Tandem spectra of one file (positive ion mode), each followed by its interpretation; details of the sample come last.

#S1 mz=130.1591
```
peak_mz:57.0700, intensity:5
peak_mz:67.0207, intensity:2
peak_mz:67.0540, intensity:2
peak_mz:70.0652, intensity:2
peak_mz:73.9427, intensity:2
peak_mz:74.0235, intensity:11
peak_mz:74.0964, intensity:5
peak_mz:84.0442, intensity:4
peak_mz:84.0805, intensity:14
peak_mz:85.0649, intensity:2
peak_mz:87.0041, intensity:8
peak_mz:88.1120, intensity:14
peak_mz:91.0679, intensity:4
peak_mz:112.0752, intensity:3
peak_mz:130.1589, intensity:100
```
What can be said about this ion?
The ion is C8H20N+. Observed at 4.3 min.

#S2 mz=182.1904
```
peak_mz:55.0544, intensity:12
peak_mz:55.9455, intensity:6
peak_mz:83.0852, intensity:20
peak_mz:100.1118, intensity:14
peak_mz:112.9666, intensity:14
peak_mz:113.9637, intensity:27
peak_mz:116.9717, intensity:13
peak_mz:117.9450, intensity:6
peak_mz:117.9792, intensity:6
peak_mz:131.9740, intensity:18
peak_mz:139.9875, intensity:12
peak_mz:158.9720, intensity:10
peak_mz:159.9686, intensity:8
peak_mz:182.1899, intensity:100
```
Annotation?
The ion is C12H24N+. Observed at 4.3 min.

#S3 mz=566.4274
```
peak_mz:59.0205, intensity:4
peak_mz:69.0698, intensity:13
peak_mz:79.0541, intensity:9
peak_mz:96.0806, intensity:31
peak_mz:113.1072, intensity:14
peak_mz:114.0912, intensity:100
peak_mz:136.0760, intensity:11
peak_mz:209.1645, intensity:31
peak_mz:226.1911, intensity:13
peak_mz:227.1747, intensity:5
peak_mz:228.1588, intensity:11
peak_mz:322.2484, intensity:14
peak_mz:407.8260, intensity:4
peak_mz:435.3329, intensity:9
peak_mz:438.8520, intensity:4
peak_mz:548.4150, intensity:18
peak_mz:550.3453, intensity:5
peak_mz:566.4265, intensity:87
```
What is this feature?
Tentative composition C30H56N5O5+. Observed at 4.4 min.
Possible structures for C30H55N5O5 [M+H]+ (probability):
  0.48 O=C1CCCCCNC(=O)CCCCCNC(=O)CCCCCNC(=O)CCCCCNC(=O)CCCCCN1
  0.52 something else
Peak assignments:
  69.0698: C5H9+
  79.0541: C6H7+
  96.0806: C6H10N+
  113.1072: C6H13N2+
  114.0912: C6H12NO+
  136.0760: C8H10NO+
  209.1645: C12H21N2O+
  226.1911: C12H24N3O+
  227.1747: C12H23N2O2+
  228.1588: C12H22NO3+
  322.2484: C18H32N3O2+
  435.3329: C24H43N4O3+
  548.4150: C30H54N5O4+ loss of H2O
  566.4265: C30H56N5O5+ (precursor)

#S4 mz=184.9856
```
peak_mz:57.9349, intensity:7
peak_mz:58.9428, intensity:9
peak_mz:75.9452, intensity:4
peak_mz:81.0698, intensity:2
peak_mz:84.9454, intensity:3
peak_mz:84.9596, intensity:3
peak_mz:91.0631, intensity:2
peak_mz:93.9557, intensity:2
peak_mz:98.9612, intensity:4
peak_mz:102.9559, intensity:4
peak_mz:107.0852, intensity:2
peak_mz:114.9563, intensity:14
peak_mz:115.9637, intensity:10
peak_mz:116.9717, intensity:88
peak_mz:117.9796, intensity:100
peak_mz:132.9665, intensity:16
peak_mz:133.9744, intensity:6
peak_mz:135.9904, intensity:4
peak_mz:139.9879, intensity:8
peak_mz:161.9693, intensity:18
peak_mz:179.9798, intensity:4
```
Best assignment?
Reads as inorganic or metal-containing ion. Observed at 4.4 min.

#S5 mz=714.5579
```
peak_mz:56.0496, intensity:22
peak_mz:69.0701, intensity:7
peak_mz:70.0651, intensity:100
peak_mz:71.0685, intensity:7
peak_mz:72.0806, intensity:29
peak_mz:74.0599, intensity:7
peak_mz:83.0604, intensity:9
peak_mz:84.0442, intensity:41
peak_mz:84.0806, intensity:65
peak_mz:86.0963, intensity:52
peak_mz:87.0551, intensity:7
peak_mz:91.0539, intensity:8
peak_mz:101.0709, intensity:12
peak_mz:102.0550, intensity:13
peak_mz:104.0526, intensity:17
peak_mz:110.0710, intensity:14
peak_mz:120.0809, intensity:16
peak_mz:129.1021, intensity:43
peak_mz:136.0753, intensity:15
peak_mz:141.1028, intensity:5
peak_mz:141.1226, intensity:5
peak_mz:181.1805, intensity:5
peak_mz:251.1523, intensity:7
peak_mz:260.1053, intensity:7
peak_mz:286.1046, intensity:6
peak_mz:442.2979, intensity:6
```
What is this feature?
Small ions: 136.0753 C8H10NO+, 129.1021 C6H13N2O+, 120.0809 C8H10N+, 110.0710 C5H8N3+, 102.0550 C4H8NO2+, 101.0709 C4H9N2O+, 91.0539 C7H7+, 87.0551 C3H7N2O+, 86.0963 C5H12N+, 84.0806 C5H10N+, 84.0442 C4H6NO+, 83.0604 C4H7N2+, 74.0599 C3H8NO+, 72.0806 C4H10N+, 70.0651 C4H8N+, 69.0701 C5H9+, 56.0496 C3H6N+. Often a marker: 120.0809 (phenylalanine immonium), 86.0963 (leucine or isoleucine immonium), 84.0806 (lysine or pipecolate immonium); isomers are possible. Observed at 4.4 min.

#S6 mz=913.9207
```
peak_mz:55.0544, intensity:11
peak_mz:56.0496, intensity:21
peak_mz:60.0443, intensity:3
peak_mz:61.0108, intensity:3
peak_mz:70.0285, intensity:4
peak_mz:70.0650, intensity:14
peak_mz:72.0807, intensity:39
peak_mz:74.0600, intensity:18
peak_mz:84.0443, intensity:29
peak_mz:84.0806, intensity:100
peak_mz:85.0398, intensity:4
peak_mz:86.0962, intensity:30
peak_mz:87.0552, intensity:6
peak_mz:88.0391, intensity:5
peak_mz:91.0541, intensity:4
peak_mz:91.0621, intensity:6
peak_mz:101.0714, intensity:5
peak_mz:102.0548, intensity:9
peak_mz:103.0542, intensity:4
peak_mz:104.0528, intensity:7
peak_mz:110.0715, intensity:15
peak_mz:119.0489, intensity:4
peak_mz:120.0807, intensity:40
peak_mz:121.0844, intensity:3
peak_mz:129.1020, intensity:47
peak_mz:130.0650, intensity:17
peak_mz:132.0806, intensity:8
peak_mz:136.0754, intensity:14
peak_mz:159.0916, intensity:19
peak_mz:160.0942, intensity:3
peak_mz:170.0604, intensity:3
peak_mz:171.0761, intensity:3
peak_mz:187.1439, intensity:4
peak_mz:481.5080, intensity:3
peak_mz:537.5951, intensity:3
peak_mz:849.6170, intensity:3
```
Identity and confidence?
Small ions: 159.0916 C10H11N2+, 136.0754 C8H10NO+, 132.0806 C9H10N+, 130.0650 C9H8N+, 129.1020 C6H13N2O+, 120.0807 C8H10N+, 110.0715 C5H8N3+, 102.0548 C4H8NO2+, 87.0552 C3H7N2O+, 86.0962 C5H12N+, 84.0806 C5H10N+, 84.0443 C4H6NO+, 74.0600 C3H8NO+, 72.0807 C4H10N+, 70.0650 C4H8N+, 56.0496 C3H6N+, 55.0544 C4H7+. Often a marker: 159.0916 (tryptophan immonium), 130.0650 (indole methylene), 120.0807 (phenylalanine immonium); isomers are possible. Observed at 4.4 min.

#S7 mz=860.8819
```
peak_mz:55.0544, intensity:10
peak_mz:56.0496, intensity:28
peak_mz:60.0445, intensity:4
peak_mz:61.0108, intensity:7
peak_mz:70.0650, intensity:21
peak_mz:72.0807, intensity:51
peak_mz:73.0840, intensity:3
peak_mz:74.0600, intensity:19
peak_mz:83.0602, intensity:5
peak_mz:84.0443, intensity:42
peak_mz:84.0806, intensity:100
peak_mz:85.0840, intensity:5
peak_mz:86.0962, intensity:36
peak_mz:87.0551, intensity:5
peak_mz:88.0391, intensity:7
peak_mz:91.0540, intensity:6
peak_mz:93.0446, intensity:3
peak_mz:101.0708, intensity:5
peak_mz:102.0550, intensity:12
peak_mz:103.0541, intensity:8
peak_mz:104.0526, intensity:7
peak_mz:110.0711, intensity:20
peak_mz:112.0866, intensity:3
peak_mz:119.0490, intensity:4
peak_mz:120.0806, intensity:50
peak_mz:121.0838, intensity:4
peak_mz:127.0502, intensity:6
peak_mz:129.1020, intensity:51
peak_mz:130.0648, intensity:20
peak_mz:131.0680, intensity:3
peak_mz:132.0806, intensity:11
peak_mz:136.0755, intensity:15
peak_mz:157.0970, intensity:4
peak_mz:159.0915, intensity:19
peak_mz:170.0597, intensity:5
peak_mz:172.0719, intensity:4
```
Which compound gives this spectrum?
Small ions: 159.0915 C10H11N2+, 136.0755 C8H10NO+, 132.0806 C9H10N+, 130.0648 C9H8N+, 129.1020 C6H13N2O+, 127.0502 C5H7N2O2+, 120.0806 C8H10N+, 110.0711 C5H8N3+, 103.0541 C8H7+, 102.0550 C4H8NO2+, 101.0708 C4H9N2O+, 91.0540 C7H7+, 88.0391 C3H6NO2+, 86.0962 C5H12N+, 84.0806 C5H10N+, 84.0443 C4H6NO+, 74.0600 C3H8NO+, 72.0807 C4H10N+, 70.0650 C4H8N+, 56.0496 C3H6N+, 55.0544 C4H7+. Often a marker: 159.0915 (tryptophan immonium), 136.0755 (tyrosine immonium), 130.0648 (indole methylene); isomers are possible. Observed at 4.4 min.

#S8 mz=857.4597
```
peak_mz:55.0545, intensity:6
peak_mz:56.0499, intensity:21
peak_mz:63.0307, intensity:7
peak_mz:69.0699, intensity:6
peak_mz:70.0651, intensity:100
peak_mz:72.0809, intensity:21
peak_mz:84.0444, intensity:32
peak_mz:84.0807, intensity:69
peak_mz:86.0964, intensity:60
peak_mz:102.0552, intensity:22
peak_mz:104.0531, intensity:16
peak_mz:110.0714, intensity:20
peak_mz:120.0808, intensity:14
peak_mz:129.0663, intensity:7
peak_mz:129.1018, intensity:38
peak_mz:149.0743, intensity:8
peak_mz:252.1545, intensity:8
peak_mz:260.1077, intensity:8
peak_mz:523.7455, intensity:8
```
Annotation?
Small ions: 129.1018 C6H13N2O+, 120.0808 C8H10N+, 110.0714 C5H8N3+, 102.0552 C4H8NO2+, 86.0964 C5H12N+, 84.0807 C5H10N+, 84.0444 C4H6NO+, 72.0809 C4H10N+, 70.0651 C4H8N+, 69.0699 C5H9+, 56.0499 C3H6N+, 55.0545 C4H7+. Often a marker: 110.0714 (histidine immonium), 86.0964 (leucine or isoleucine immonium), 84.0807 (lysine or pipecolate immonium); isomers are possible. Observed at 4.4 min.

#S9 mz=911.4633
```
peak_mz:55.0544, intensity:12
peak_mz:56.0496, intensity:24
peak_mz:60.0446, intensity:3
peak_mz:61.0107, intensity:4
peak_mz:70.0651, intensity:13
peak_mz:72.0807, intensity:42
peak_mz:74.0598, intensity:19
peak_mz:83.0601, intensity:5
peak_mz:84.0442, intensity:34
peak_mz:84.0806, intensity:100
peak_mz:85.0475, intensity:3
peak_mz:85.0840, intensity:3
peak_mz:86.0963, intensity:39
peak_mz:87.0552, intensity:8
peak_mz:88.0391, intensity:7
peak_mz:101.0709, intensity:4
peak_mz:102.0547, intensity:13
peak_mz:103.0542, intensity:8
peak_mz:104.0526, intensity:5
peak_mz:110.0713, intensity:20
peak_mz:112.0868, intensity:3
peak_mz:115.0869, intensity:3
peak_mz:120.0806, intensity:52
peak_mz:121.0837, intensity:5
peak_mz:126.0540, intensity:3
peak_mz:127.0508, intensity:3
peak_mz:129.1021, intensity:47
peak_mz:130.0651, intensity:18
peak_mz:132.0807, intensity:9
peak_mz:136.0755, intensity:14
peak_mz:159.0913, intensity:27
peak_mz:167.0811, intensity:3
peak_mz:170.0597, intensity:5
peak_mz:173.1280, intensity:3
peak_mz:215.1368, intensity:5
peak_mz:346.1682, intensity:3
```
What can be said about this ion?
Tentative composition C46H64N8NaO10+. This ion alone may not settle the call. Observed at 4.5 min.
Peak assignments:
  55.0544: C4H7+
  56.0496: C3H6N+
  70.0651: C4H8N+
  72.0807: C4H10N+
  74.0598: C3H8NO+
  83.0601: C4H7N2+
  84.0442: C4H6NO+
  84.0806: C5H10N+
  86.0963: C5H12N+
  87.0552: C3H7N2O+
  88.0391: C3H6NO2+
  102.0547: C4H8NO2+
  103.0542: C8H7+
  110.0713: C5H8N3+
  120.0806: C8H10N+
  129.1021: C6H13N2O+
  130.0651: C9H8N+
  132.0807: C9H10N+
  136.0755: C8H10NO+
  159.0913: C10H11N2+
  170.0597: C11H8NO+

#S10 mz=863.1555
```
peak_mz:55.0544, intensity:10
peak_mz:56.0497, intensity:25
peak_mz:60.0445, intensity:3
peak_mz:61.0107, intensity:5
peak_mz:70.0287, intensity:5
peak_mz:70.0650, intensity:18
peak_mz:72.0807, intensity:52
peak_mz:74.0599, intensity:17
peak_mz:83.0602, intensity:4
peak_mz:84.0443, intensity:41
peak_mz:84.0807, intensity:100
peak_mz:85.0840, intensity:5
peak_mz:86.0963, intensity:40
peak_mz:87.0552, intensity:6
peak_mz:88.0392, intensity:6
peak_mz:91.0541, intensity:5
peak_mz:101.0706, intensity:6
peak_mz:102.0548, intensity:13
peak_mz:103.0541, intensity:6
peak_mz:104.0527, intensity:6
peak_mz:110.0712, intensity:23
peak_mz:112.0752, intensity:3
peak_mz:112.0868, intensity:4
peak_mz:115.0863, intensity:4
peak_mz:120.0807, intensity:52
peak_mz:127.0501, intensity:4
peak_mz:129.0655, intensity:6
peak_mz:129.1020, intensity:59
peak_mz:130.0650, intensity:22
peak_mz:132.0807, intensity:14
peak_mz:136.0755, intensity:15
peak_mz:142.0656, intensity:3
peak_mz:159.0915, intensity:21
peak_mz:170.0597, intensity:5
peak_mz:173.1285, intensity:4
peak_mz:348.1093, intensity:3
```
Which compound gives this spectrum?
Small ions: 159.0915 C10H11N2+, 136.0755 C8H10NO+, 132.0807 C9H10N+, 130.0650 C9H8N+, 129.1020 C6H13N2O+, 129.0655 C5H9N2O2+, 120.0807 C8H10N+, 110.0712 C5H8N3+, 103.0541 C8H7+, 102.0548 C4H8NO2+, 101.0706 C4H9N2O+, 88.0392 C3H6NO2+, 87.0552 C3H7N2O+, 86.0963 C5H12N+, 84.0807 C5H10N+, 84.0443 C4H6NO+, 74.0599 C3H8NO+, 72.0807 C4H10N+, 70.0650 C4H8N+, 70.0287 C3H4NO+, 56.0497 C3H6N+, 55.0544 C4H7+. Often a marker: 159.0915 (tryptophan immonium), 136.0755 (tyrosine immonium), 130.0650 (indole methylene); isomers are possible. Observed at 4.5 min.

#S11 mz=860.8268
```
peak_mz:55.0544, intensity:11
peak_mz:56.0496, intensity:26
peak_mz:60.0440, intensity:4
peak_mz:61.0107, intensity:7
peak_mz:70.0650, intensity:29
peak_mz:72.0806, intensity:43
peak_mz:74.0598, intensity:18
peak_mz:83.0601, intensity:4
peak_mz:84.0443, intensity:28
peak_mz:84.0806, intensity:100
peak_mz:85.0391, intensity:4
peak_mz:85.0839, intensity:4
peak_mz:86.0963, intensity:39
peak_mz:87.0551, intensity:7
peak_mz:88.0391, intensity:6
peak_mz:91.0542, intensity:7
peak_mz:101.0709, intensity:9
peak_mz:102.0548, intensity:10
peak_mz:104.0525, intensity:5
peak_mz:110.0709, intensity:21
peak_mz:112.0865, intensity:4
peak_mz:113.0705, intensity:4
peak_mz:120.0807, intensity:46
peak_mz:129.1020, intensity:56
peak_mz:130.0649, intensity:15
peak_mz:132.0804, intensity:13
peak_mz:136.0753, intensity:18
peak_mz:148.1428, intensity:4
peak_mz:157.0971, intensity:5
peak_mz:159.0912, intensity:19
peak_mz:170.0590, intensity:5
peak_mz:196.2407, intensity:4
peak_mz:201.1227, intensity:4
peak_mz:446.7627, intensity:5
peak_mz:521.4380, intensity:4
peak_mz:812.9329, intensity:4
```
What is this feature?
Small ions: 159.0912 C10H11N2+, 136.0753 C8H10NO+, 132.0804 C9H10N+, 130.0649 C9H8N+, 129.1020 C6H13N2O+, 120.0807 C8H10N+, 110.0709 C5H8N3+, 102.0548 C4H8NO2+, 101.0709 C4H9N2O+, 91.0542 C7H7+, 88.0391 C3H6NO2+, 87.0551 C3H7N2O+, 86.0963 C5H12N+, 84.0806 C5H10N+, 84.0443 C4H6NO+, 74.0598 C3H8NO+, 72.0806 C4H10N+, 70.0650 C4H8N+, 56.0496 C3H6N+, 55.0544 C4H7+. Often a marker: 159.0912 (tryptophan immonium), 136.0753 (tyrosine immonium), 130.0649 (indole methylene); isomers are possible. Observed at 4.5 min.

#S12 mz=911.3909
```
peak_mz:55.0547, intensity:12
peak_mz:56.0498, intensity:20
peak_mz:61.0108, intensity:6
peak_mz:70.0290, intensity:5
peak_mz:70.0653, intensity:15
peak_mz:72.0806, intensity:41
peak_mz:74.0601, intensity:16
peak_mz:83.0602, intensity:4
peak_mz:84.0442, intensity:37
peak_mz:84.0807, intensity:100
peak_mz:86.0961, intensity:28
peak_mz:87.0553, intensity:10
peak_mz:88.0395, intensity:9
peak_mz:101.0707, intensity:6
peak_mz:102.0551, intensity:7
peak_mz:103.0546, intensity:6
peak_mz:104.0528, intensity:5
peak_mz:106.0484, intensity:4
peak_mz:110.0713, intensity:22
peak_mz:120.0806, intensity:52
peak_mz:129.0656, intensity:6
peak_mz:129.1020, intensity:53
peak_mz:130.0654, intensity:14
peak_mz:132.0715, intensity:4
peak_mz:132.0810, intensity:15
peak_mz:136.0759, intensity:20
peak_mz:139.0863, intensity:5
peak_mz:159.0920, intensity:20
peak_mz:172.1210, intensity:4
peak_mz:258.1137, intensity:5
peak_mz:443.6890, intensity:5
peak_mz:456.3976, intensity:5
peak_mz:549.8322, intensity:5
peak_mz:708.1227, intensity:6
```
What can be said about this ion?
Small ions: 159.0920 C10H11N2+, 136.0759 C8H10NO+, 132.0810 C9H10N+, 130.0654 C9H8N+, 129.1020 C6H13N2O+, 129.0656 C5H9N2O2+, 120.0806 C8H10N+, 110.0713 C5H8N3+, 103.0546 C8H7+, 102.0551 C4H8NO2+, 101.0707 C4H9N2O+, 88.0395 C3H6NO2+, 87.0553 C3H7N2O+, 86.0961 C5H12N+, 84.0807 C5H10N+, 84.0442 C4H6NO+, 74.0601 C3H8NO+, 72.0806 C4H10N+, 70.0653 C4H8N+, 70.0290 C3H4NO+, 56.0498 C3H6N+, 55.0547 C4H7+. Often a marker: 159.0920 (tryptophan immonium), 136.0759 (tyrosine immonium), 120.0806 (phenylalanine immonium); isomers are possible. Observed at 4.5 min.

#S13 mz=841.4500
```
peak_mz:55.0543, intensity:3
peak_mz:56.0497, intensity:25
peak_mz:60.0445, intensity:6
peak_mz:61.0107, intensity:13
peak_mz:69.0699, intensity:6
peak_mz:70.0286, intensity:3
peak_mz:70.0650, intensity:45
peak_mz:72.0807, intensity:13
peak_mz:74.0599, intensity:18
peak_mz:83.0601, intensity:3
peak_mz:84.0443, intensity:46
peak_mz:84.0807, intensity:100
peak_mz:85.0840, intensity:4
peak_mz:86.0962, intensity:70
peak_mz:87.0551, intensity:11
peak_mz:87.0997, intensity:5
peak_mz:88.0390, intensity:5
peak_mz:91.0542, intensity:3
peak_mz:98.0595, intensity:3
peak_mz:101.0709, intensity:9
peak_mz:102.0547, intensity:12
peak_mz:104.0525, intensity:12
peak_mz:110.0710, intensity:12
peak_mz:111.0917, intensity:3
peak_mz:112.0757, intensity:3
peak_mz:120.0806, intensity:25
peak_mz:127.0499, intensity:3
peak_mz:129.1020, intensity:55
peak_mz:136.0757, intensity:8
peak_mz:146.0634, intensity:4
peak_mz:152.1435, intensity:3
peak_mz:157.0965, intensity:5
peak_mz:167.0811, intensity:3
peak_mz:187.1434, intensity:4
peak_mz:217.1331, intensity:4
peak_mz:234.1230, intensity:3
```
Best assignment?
Small ions: 136.0757 C8H10NO+, 129.1020 C6H13N2O+, 120.0806 C8H10N+, 110.0710 C5H8N3+, 102.0547 C4H8NO2+, 101.0709 C4H9N2O+, 87.0551 C3H7N2O+, 86.0962 C5H12N+, 84.0807 C5H10N+, 84.0443 C4H6NO+, 74.0599 C3H8NO+, 72.0807 C4H10N+, 70.0650 C4H8N+, 69.0699 C5H9+, 60.0445 C2H6NO+, 56.0497 C3H6N+. Often a marker: 120.0806 (phenylalanine immonium), 86.0962 (leucine or isoleucine immonium), 84.0807 (lysine or pipecolate immonium); isomers are possible. Observed at 4.6 min.

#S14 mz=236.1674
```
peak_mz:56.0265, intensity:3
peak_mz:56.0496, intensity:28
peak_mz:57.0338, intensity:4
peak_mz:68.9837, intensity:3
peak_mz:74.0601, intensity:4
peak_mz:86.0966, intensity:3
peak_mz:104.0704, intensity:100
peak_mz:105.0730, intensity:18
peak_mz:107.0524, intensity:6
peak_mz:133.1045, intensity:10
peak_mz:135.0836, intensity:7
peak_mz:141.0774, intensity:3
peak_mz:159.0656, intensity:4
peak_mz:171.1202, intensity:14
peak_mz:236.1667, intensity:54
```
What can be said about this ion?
Candidate ion formulas, none certain: C11H26NO2S+ (84% of fragment height). If right, neutral C11H25NO2S, [M+H]+. Under C11H26NO2S+: fragment formulas: 171.1202 C10H19S+, 135.0836 C6H15OS+, 133.1045 C7H17S+, 107.0524 C4H11OS+, 104.0704 C4H10NO2+, 74.0601 C3H8NO+, 56.0496 C3H6N+. Observed at 4.6 min.

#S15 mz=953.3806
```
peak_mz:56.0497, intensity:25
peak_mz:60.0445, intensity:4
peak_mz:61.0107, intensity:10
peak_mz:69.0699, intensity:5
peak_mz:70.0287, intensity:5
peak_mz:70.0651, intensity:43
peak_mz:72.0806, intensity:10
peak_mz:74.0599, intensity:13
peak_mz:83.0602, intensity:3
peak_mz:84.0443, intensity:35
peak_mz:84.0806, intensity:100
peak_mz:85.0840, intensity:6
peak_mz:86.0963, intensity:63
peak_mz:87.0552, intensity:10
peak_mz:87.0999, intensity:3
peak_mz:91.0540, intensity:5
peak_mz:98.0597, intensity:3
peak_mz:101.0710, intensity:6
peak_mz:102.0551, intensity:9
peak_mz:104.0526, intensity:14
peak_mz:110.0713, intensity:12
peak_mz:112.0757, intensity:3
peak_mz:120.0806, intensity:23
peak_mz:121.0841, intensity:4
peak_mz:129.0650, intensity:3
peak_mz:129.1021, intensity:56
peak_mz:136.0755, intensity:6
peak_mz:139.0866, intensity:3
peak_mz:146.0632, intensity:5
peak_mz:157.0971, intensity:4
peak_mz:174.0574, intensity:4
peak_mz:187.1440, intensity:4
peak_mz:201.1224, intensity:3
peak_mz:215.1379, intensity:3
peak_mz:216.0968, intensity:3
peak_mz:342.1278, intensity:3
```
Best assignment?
Small ions: 136.0755 C8H10NO+, 129.1021 C6H13N2O+, 120.0806 C8H10N+, 110.0713 C5H8N3+, 102.0551 C4H8NO2+, 101.0710 C4H9N2O+, 87.0552 C3H7N2O+, 86.0963 C5H12N+, 84.0806 C5H10N+, 84.0443 C4H6NO+, 74.0599 C3H8NO+, 72.0806 C4H10N+, 70.0651 C4H8N+, 56.0497 C3H6N+. Often a marker: 120.0806 (phenylalanine immonium), 86.0963 (leucine or isoleucine immonium), 84.0806 (lysine or pipecolate immonium); isomers are possible. Observed at 4.6 min.

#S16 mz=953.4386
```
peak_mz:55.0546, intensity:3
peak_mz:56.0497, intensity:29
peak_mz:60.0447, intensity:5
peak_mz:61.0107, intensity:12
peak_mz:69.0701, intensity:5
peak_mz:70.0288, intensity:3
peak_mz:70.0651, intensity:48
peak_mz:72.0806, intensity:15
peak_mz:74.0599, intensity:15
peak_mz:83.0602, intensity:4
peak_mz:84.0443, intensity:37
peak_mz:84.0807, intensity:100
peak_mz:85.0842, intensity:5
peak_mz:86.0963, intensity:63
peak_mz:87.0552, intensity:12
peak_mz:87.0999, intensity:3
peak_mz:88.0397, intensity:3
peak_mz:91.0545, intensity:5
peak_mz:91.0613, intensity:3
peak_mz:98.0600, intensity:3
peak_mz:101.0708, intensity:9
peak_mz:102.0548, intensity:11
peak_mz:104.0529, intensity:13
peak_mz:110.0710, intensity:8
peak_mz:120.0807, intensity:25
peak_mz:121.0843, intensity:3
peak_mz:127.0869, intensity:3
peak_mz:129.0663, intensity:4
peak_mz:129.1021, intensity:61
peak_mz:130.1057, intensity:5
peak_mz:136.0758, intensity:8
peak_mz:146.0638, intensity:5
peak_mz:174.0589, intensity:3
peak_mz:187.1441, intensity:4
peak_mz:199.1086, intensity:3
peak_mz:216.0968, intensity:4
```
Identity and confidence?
Small ions: 136.0758 C8H10NO+, 129.1021 C6H13N2O+, 120.0807 C8H10N+, 110.0710 C5H8N3+, 102.0548 C4H8NO2+, 101.0708 C4H9N2O+, 91.0545 C7H7+, 87.0552 C3H7N2O+, 86.0963 C5H12N+, 84.0807 C5H10N+, 84.0443 C4H6NO+, 74.0599 C3H8NO+, 72.0806 C4H10N+, 70.0651 C4H8N+, 69.0701 C5H9+, 56.0497 C3H6N+. Often a marker: 120.0807 (phenylalanine immonium), 86.0963 (leucine or isoleucine immonium), 84.0807 (lysine or pipecolate immonium); isomers are possible. Observed at 4.6 min.

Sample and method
Species: Mus musculus
MS platform: Q Exactive
Extract: 70% methanol
Genotype: wild type
Material: jejunum
Title: BAAT knockout mouse metabolome
